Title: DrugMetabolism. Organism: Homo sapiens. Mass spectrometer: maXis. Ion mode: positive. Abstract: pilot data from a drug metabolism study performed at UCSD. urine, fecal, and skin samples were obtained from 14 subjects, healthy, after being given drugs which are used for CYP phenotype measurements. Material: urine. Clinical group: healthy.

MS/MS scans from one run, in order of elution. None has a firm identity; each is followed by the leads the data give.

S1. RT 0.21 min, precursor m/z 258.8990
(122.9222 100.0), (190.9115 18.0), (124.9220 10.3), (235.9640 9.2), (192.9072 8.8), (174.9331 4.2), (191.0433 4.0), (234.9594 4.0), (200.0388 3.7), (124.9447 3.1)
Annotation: Reads as inorganic or metal-containing ion.

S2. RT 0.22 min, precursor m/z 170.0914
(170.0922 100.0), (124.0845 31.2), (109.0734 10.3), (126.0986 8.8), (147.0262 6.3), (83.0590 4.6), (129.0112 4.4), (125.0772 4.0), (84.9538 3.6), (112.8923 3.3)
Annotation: Ion formula C7H12N3O2+; adduct and structure open. A better scan would help confirm this.

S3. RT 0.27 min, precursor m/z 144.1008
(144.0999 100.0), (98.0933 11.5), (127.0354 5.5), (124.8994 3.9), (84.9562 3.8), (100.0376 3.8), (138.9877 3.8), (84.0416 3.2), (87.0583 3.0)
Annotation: Ion formula probably C7H14NO2+.

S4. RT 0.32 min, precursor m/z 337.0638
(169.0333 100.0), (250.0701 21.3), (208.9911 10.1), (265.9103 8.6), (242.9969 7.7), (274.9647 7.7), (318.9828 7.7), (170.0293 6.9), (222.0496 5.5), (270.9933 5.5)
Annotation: Ion formula C10H9N8O6+; adduct and structure open. A better scan would help confirm this.

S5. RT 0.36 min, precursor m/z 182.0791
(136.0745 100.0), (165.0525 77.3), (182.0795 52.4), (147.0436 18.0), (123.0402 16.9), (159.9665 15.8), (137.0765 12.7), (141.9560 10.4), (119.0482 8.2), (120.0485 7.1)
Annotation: Likely Tyrosine, NC(Cc1ccc(O)cc1)C(=O)O (C9H11NO3, [M+H]+). A better scan would help confirm this.
Candidates for C9H11NO3 [M+H]+, with the chance of each: Tyrosine, NC(Cc1ccc(O)cc1)C(=O)O 0.90; something else 0.10
Peak formulas, by exact mass: 119.0482 = C8H7O+ (loss of CH5NO2); 136.0745 = C8H10NO+ tyrosine immonium; 147.0436 = C9H7O2+ (loss of H2O + NH3); 165.0525 = C9H9O3+ (loss of NH3); 182.0795 = C9H12NO3+ precursor

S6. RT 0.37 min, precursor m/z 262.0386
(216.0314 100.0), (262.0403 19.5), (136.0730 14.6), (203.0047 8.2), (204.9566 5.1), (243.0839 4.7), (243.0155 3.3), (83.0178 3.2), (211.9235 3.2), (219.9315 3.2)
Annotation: Tentatively tyrosine O-sulfate, NC(Cc1ccc(OS(=O)(=O)O)cc1)C(=O)O (C9H11NO6S, [M+H]+). A better scan would help confirm this.
Candidates for C9H11NO6S [M+H]+, with the chance of each: tyrosine O-sulfate, NC(Cc1ccc(OS(=O)(=O)O)cc1)C(=O)O 0.68; something else 0.32
Peak formulas, by exact mass: 216.0314 = C8H10NO4S+ (loss of CH2O2)

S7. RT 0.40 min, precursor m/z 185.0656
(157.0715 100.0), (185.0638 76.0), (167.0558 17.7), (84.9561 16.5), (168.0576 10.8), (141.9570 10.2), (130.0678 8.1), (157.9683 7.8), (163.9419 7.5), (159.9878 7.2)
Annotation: Mass differences fit H2O to 167.0558, CO to 157.0715. Tentative formulas, best first: C6H9N4O3+ 0.18. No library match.

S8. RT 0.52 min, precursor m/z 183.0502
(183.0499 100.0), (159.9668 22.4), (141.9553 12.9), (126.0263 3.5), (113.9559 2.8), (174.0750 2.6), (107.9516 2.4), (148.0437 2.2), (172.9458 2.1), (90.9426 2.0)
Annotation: Ion formula probably C6H7N4O3+. A better scan would help confirm this.

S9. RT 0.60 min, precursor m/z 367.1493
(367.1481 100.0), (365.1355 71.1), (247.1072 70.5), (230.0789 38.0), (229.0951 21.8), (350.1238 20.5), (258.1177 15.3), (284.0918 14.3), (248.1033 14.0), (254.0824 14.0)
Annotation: Ion formula C17H23N2O7+; adduct and structure open. A better scan would help confirm this.
Peak formulas, by exact mass: 229.0951 = C13H13N2O2+; 230.0789 = C13H12NO3+; 247.1072 = C13H15N2O3+; 254.0824 = C15H12NO3+; 284.0918 = C16H14NO4+ (loss of CH9NO3); 350.1238 = C17H20NO7+ (loss of NH3); 367.1481 = C17H23N2O7+ precursor

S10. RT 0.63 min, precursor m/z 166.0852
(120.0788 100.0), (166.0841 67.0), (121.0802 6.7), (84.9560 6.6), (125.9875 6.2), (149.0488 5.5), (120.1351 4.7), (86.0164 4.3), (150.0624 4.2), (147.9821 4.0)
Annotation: Likely Phenylalanine, NC(Cc1ccccc1)C(=O)O (C9H11NO2, [M+H]+). A better scan would help confirm this.
Candidates for C9H11NO2 [M+H]+, with the chance of each: Phenylalanine, NC(Cc1ccccc1)C(=O)O 0.83; something else 0.17
Peak formulas, by exact mass: 120.0788 = C8H10N+ phenylalanine immonium; 166.0841 = C9H12NO2+ precursor

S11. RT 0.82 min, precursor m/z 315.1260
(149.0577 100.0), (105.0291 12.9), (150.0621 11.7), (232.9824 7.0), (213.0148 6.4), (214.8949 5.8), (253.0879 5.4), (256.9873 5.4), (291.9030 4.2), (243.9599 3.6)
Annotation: Likely Diethylene glycol dibenzoate, O=C(OCCOCCOC(=O)c1ccccc1)c1ccccc1 (C18H18O5, [M+H]+). A better scan would help confirm this.
Candidates for C18H18O5 [M+H]+, with the chance of each: Diethylene glycol dibenzoate, O=C(OCCOCCOC(=O)c1ccccc1)c1ccccc1 0.75; something else 0.25
Peak formulas, by exact mass: 149.0577 = C9H9O2+ (piece *CCOC(=O)c1ccccc1)

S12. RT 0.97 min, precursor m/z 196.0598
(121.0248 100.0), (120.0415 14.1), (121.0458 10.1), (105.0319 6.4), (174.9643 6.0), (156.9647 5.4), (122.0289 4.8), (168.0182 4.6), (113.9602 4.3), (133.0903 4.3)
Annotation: Ion formula C9H10NO4+; adduct and structure open. A better scan would help confirm this. Much of the strong signal is not assigned to this ion.

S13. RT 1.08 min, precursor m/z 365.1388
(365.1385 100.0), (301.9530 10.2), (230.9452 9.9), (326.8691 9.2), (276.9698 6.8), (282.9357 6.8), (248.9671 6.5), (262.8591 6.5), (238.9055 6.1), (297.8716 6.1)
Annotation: Ion formula probably C20H22NaO5+. This ion alone may not settle the call.

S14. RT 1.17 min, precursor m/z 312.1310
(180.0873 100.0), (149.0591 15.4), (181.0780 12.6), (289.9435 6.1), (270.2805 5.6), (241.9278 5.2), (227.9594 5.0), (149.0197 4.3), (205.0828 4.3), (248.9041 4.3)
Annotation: Ion C12H18N5O5+, likely [M+H]+ of C12H17N5O5; structure open. A better scan would help confirm this.
Candidates for C12H17N5O5 [M+H]+, with the chance of each: N2,N2-Dimethylguanosine, CN(C)c1nc2c(ncn2C2OC(CO)C(O)C2O)c(=O)[nH]1 0.27; something else 0.73
Peak formulas, by exact mass: 149.0197 = C3H5N2O5+; 149.0591 = C9H9O2+; 180.0873 = C7H10N5O+; 205.0828 = C7H13N2O5+

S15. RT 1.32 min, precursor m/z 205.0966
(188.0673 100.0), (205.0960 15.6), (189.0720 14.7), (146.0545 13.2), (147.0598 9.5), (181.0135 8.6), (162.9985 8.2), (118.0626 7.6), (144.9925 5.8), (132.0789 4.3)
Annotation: Ion formula C11H13N2O2+; adduct and structure open. A better scan would help confirm this.

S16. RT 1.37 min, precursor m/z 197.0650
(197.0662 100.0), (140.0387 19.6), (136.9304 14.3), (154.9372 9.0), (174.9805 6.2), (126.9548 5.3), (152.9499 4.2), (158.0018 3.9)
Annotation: Ion formula probably C7H9N4O3+. A better scan would help confirm this.

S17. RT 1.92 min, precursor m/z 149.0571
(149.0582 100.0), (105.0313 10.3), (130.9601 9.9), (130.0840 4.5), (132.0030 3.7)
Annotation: Ion formula probably C7H10NaO2+. A better scan would help confirm this.

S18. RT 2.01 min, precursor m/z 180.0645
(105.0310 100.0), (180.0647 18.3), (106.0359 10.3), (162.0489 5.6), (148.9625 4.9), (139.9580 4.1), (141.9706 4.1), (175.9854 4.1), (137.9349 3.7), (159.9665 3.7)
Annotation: Ion formula C9H10NO3+; adduct and structure open. A better scan would help confirm this. Much of the strong signal is not assigned to this ion.

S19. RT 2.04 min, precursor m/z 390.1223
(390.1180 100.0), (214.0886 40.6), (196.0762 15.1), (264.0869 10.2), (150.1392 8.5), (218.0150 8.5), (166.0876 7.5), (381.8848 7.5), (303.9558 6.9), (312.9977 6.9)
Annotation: Ion C16H24NO8S+, likely [M]+ of C16H24NO8S; structure open. A better scan would help confirm this.
Candidates for C16H24NO8S [M]+, with the chance of each: COc1cc(C=CC(=O)OCC[N+](C)(C)C)cc(OC)c1OS(=O)(=O)O (in silico) 0.12; something else 0.88
Peak formulas, by exact mass: 166.0876 = C6H16NO2S+; 214.0886 = C10H16NO2S+; 390.1180 = C16H24NO8S+ precursor

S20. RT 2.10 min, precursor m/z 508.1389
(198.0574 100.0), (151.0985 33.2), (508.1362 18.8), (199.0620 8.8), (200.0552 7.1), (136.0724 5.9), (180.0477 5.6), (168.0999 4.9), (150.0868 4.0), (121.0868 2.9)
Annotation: Ion formula probably C22H26N3O9S+.
Candidates for C22H25N3O9S [M+H]+, with the chance of each: COc1c(C)cnc(CS(=O)c2nc3ccc(OC4OC(C(=O)O)C(O)C(O)C4O)cc3[nH]2)c1C (in silico) 0.14; something else 0.86
Peak formulas, by exact mass: 168.0999 = C9H14NO2+; 198.0574 = C9H12NO2S+; 200.0552 = C8H10NO5+; 508.1362 = C22H26N3O9S+ precursor

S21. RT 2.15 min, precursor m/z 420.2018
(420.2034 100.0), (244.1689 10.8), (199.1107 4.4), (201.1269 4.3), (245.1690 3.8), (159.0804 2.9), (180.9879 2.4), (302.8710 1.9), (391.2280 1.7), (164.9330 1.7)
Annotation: Ion formula probably C22H30NO7+.

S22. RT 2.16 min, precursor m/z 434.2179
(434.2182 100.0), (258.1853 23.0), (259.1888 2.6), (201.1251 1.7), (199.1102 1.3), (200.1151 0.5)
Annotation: [M+H]+ of C23H31NO7; a weak lead is dextrorphan O-glucuronide, CN1CCC23CCCCC2C1Cc1ccc(OC2OC(C(=O)O)C(O)C(O)C2O)cc13 or something close to it.
Candidates for C23H31NO7 [M+H]+, with the chance of each: dextrorphan O-glucuronide, CN1CCC23CCCCC2C1Cc1ccc(OC2OC(C(=O)O)C(O)C(O)C2O)cc13 0.68; C[N+]1(C2OC(C(=O)[O-])C(O)C(O)C2O)CCC23CCCCC2C1Cc1ccc(O)cc13 (in silico) 0.03; something else 0.29
Peak formulas, by exact mass: 199.1102 = C14H15O+; 201.1251 = C14H17O+; 258.1853 = C17H24NO+; 434.2182 = C23H32NO7+ precursor

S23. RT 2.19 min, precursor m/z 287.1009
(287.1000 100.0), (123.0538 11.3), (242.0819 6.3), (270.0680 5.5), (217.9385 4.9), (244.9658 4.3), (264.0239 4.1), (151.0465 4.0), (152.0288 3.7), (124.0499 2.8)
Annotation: Tentatively Phenylacetylglutamine, NC(=O)CCC(NC(=O)Cc1ccccc1)C(=O)O (C13H16N2O4, [M+Na]+).

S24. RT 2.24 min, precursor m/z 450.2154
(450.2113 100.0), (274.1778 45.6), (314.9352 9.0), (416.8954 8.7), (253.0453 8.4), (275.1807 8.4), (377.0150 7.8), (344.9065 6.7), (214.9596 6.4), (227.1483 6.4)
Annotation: Ion formula probably C23H32NO8+. A better scan would help confirm this.

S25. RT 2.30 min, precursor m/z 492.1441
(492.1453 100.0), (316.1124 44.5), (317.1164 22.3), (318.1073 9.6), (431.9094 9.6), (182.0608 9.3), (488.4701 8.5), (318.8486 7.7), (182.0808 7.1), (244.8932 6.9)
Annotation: Mass differences fit C6H8O6 to 316.1124. Tentative formulas, best first: C30H22NO6+ 0.10. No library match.

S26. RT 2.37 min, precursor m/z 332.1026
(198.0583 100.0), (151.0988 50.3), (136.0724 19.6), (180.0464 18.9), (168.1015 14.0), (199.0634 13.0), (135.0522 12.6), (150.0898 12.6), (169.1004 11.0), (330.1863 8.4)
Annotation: Tentatively COc1c(C)cnc(CS(=O)c2nc3ccc(O)cc3[nH]2)c1C (C16H17N3O3S, [M+H]+). A better scan would help confirm this.
Candidates for C16H17N3O3S [M+H]+, with the chance of each: COc1c(C)cnc(CS(=O)c2nc3ccc(O)cc3[nH]2)c1C 0.61; something else 0.39
Peak formulas, by exact mass: 136.0724 = C3H10N3O3+; 150.0898 = C9H12NO+; 168.1015 = C9H14NO2+; 169.1004 = C13H13+; 180.0464 = C9H10NOS+; 198.0583 = C9H12NO2S+

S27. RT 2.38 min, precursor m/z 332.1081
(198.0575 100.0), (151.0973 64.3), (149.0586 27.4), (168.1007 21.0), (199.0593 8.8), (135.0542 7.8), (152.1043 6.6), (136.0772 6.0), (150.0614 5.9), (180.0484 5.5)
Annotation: Likely COc1c(C)cnc(CS(=O)c2nc3ccc(O)cc3[nH]2)c1C (C16H17N3O3S, [M+H]+).
Candidates for C16H17N3O3S [M+H]+, with the chance of each: COc1c(C)cnc(CS(=O)c2nc3ccc(O)cc3[nH]2)c1C 0.72; COc1c(C)cnc(CS(=O)c2nc3c([nH]2)C=CCC3=O)c1C 0.03; something else 0.25
Peak formulas, by exact mass: 135.0542 = C7H7N2O+ (piece *c1nc2ccc(O)cc2[nH]1); 149.0586 = C9H9O2+; 168.1007 = C9H14NO2+; 180.0484 = C9H10NOS+; 198.0575 = C9H12NO2S+ (piece *S(=O)Cc1ncc(C)c(OC)c1C)

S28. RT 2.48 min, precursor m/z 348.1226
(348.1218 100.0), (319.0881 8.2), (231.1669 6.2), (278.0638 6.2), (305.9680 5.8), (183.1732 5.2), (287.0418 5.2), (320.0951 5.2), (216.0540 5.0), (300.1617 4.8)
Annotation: Ion formula probably C21H18NO4+. A better scan would help confirm this.

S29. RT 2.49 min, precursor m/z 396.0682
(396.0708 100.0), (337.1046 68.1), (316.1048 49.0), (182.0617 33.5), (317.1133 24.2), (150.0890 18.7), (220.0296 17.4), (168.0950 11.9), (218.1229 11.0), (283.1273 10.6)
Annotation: Ion C16H18N3O5S2+, likely [M+H]+ of C16H17N3O5S2; structure open. A better scan would help confirm this.
Candidates for C16H17N3O5S2 [M+H]+, with the chance of each: COc1c(C)cnc(CSc2nc3ccc(OS(=O)(=O)O)cc3[nH]2)c1C (in silico) 0.13; something else 0.87
Peak formulas, by exact mass: 150.0890 = C9H12NO+; 182.0617 = C9H12NOS+; 317.1133 = C16H17N2O5+ (loss of HNS2); 396.0708 = C16H18N3O5S2+ precursor

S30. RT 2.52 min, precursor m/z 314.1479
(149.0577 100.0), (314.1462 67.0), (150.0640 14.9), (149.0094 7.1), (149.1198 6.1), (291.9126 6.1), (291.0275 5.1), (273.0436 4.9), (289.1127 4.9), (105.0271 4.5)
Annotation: Tentative formulas, best first: C17H20N3O3+ 0.09. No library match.
